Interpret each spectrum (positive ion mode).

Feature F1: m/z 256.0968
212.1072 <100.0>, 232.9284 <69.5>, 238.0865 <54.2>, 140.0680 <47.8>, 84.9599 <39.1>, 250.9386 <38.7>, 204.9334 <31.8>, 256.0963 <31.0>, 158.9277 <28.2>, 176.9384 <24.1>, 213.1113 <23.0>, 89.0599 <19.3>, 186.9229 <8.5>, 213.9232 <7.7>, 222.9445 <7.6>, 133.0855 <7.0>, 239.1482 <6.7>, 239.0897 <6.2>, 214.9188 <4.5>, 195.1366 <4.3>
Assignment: Precursor loses H2O to 238.0865, CO2 to 212.1072. Low-mass fragments fit 89.0599 C4H9O2+. Often a marker: 89.0599 (polyethylene glycol unit); isomers are possible. No formula scored well. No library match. Retention 125 s.

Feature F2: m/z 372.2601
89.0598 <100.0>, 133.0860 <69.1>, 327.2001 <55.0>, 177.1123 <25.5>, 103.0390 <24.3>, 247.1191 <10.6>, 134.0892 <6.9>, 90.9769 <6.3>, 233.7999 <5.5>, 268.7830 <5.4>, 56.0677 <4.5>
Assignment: Fragment formulas: 133.0860 C6H13O3+, 89.0598 C4H9O2+. C16H38NO8+; most likely C16H34O8 as [M+NH4]+. No structure assigned. Class: Organooxygen compounds. Retention 128 s.
Structure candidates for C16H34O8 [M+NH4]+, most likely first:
  CCOCCOCCOCCOCCOCCOCCOCCO, p=0.30
  CCC(O)COCCOCCOCCOCCOCCOCCO, p=0.05
  something else, p=0.65

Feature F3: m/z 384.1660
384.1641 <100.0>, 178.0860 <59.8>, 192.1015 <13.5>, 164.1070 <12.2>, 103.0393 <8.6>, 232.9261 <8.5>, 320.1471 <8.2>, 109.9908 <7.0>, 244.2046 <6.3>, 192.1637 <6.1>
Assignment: Low-mass fragments fit 103.0393 C4H7O3+. Tentative formulas, best first: C18H26NO8+ (score 0.42, explains 74%); C19H30NO3S2+ (score 0.08, explains 83%). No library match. Retention 134 s.

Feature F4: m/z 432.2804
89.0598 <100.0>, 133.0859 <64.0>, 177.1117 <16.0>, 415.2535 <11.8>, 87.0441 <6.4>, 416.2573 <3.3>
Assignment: Precursor loses NH3 to 415.2535. Main product ions: 415.2535 C18H39O10+, 177.1117 C8H17O4+, 133.0859 C6H13O3+, 89.0598 C4H9O2+. [M+NH4]+ of C18H38O10, probably Nonaethylene glycol, OCCOCCOCCOCCOCCOCCOCCOCCOCCO. Class: Organooxygen compounds. Retention 135 s.
Structure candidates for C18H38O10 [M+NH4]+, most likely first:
  Nonaethylene glycol, OCCOCCOCCOCCOCCOCCOCCOCCOCCO, p=0.88
  something else, p=0.12

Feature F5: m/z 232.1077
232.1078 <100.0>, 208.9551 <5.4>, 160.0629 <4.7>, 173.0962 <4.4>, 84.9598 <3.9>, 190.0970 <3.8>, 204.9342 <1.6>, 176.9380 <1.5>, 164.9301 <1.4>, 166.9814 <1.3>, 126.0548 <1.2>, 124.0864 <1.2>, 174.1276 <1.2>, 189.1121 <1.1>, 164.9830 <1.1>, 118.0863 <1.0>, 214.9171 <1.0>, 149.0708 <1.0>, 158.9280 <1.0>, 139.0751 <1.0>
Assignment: Precursor loses C2H2O to 190.0970. Low-mass fragments fit 124.0864 C6H10N3+. No formula scored well. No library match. Retention 137 s.

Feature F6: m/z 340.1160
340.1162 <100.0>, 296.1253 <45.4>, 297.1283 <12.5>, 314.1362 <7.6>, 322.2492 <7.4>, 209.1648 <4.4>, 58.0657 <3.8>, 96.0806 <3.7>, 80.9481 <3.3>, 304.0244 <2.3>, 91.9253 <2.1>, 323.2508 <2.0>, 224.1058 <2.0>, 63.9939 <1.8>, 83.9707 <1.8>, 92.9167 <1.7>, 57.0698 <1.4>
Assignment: Precursor loses CO2 to 296.1253. C17H19NNaO5+; most likely C17H19NO5 as [M+Na]+. No structure assigned. Another ion of the same compound would help confirm this. Retention 137 s.

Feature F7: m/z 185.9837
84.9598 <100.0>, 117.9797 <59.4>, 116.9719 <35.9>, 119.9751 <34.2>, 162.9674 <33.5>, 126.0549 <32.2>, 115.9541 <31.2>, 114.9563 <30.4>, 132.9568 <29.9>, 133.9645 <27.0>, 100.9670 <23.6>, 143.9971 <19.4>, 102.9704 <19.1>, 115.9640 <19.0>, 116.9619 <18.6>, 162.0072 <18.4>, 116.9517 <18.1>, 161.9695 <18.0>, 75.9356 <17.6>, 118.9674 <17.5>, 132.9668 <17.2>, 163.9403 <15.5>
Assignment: Likely inorganic or metal-containing ion. Retention 137 s.

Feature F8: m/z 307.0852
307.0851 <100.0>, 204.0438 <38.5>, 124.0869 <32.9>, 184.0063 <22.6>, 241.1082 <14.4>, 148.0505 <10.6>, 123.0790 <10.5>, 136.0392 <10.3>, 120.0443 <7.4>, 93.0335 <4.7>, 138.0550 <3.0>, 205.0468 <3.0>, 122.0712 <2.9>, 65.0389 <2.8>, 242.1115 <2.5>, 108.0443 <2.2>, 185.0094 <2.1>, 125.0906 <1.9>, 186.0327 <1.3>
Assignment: Main product ions: 241.1082 C13H13N4O+, 204.0438 C6H10N3O3S+, 184.0063 C7H6NO3S+, 124.0869 C6H10N3+. [M+H]+ of C13H14N4O3S, probably Cc1cc(C)nc(NS(=O)(=O)c2ccc(NC=O)cc2)n1. Class: Benzene and substituted derivatives. Retention 139 s.
Structure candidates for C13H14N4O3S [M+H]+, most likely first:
  Cc1cc(C)nc(NS(=O)(=O)c2ccc(NC=O)cc2)n1, p=0.73
  something else, p=0.27

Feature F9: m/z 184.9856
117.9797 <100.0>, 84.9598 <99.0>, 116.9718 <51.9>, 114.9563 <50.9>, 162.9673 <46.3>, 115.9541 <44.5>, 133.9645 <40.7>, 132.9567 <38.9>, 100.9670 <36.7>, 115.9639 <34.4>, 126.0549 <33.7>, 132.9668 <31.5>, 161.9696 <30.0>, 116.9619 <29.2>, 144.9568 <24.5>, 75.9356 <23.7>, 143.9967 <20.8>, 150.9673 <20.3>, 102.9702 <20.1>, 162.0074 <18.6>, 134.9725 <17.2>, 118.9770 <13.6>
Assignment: Likely inorganic or metal-containing ion. Retention 142 s.

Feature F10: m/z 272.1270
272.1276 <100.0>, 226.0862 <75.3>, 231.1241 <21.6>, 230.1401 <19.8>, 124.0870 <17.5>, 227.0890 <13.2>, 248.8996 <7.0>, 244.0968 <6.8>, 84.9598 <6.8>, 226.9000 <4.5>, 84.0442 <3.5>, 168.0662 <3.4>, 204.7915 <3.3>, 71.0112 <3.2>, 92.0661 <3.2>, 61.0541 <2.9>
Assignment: Precursor loses C2H6O to 226.0862. Tentative formulas, best first: C16H18NO3+ (score 0.72, explains 42%). Top candidate: [M+H]+ of C16H17NO3. If C16H18NO3+: fragment formulas: 244.0968 C14H14NO3+, 226.0862 C14H12NO2+, 168.0662 C8H10NO3+, 84.0442 C4H6NO+. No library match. Retention 143 s.

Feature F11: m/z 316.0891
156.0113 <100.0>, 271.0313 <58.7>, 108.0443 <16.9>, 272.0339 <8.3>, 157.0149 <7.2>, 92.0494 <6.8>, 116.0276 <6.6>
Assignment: Precursor loses C2H7N to 271.0313. Low-mass fragments fit 92.0494 C6H6N+. No formula scored well. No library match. Retention 148 s.

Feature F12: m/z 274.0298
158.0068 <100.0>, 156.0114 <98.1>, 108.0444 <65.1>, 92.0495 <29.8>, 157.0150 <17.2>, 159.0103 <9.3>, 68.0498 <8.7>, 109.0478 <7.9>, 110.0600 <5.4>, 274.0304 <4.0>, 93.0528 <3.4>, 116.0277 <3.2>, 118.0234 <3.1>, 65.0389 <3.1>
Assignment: Low-mass fragments fit 92.0495 C6H6N+, 68.0498 C4H6N+. Tentative formulas, best first: C12H8N3O3S+ (score 0.17, explains 93%); C11H13ClNO3S+ (score 0.14, explains 77%). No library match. Retention 148 s.

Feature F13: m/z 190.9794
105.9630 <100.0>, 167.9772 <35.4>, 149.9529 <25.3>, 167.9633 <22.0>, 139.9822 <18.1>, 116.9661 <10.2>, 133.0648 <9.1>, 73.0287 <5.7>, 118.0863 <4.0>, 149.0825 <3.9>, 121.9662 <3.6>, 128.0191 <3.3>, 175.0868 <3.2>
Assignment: Likely inorganic or metal-containing ion. Retention 152 s.

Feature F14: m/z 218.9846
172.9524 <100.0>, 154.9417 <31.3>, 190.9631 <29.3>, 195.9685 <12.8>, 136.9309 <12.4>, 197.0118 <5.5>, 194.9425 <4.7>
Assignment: Likely inorganic or metal-containing ion. Retention 156 s.

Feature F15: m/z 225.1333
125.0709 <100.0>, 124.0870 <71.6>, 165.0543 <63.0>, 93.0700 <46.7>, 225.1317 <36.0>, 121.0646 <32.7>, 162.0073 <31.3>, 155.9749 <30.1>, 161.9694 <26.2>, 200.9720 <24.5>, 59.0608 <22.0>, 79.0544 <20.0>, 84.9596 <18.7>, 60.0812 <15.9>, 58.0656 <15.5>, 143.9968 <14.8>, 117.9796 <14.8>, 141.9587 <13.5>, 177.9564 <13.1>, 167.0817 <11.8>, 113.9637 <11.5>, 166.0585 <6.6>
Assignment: Low-mass fragments fit 60.0812 C3H10N+, 59.0608 C2H7N2+, 58.0656 C3H8N+. No formula scored well. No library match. Retention 156 s.

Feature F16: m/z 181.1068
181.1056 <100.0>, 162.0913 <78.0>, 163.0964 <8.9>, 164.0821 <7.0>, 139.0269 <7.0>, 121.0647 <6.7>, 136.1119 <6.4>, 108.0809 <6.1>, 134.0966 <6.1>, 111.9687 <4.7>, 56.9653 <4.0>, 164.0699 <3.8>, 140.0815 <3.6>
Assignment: Low-mass fragments fit 108.0809 C7H10N+. No formula scored well. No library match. Retention 158 s.

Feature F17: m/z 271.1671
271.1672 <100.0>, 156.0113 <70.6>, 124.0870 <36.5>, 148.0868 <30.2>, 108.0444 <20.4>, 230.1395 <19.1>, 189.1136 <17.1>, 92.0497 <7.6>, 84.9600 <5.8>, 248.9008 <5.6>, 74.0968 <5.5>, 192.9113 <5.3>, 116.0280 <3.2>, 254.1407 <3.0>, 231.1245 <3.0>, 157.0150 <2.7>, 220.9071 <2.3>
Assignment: Best ion formula, uncertain: C13H23N2O4+. This spectrum alone may not be enough to confirm it. Retention 158 s.

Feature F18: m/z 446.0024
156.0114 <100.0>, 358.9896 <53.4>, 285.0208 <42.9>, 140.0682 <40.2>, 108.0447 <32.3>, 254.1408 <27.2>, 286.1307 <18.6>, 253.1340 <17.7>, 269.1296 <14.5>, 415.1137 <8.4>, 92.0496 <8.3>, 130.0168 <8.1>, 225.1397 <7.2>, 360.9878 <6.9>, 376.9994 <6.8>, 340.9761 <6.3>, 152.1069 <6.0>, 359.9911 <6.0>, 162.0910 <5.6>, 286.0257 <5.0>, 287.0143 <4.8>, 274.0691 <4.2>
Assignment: Low-mass fragments fit 108.0447 C6H6NO+, 92.0496 C6H6N+. No formula scored well. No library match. Retention 164 s.

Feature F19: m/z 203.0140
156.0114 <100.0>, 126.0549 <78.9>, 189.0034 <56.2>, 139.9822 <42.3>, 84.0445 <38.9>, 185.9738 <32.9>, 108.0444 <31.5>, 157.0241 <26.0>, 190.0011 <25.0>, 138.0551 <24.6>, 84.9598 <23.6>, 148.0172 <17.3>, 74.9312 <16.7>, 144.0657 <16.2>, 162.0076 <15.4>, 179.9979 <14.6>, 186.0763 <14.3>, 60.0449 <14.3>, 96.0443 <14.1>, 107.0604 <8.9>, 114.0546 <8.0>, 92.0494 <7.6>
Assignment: Low-mass fragments fit 107.0604 C6H7N2+, 84.0445 C4H6NO+, 60.0449 C2H6NO+. Often a marker: 84.0445 (glutamate or glutamine fragment); isomers are possible. No formula scored well. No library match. Retention 165 s.

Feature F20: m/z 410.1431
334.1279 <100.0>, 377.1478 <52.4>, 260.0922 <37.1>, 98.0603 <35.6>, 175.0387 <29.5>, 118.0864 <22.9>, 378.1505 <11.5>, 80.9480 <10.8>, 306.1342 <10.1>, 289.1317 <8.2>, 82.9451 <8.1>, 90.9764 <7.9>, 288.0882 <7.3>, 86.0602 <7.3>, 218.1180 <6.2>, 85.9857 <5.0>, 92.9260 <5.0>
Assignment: Low-mass fragments fit 118.0864 C5H12NO2+, 86.0602 C4H8NO+. Tentative formulas, best first: C19H24NO9+ (score 0.34, explains 76%). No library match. Retention 175 s.

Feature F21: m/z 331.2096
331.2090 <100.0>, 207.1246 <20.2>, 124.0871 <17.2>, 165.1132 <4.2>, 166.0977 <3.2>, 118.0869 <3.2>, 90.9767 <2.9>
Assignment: Ion formula C15H32NaO6+; adduct and structure open. Another ion of the same compound would help confirm this. Retention 180 s.

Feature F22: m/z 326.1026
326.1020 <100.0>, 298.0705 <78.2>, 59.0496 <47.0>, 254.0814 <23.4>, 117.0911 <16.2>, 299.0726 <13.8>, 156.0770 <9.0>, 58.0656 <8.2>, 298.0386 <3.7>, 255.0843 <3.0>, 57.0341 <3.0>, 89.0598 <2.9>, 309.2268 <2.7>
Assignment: Precursor loses C2H4 to 298.0705. Fragments: 298.0705 C16H12NO5+, 254.0814 C15H12NO3+, 59.0496 C3H7O+. C18H16NO5+; most likely C18H15NO5 as [M+H]+. No structure assigned. Retention 181 s.

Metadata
Organism or sample type: Mus musculus
Instrument: Q Exactive
Study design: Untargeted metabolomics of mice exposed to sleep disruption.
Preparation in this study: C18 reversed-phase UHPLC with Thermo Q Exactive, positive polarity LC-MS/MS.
This injection: strain: C57BL/6N; material: standard mix; method: C18 reversed-phase UHPLC, positive mode, Q Exactive; run type: standard
Data set: ONR MouseStudy
Keywords: Sleep disruption
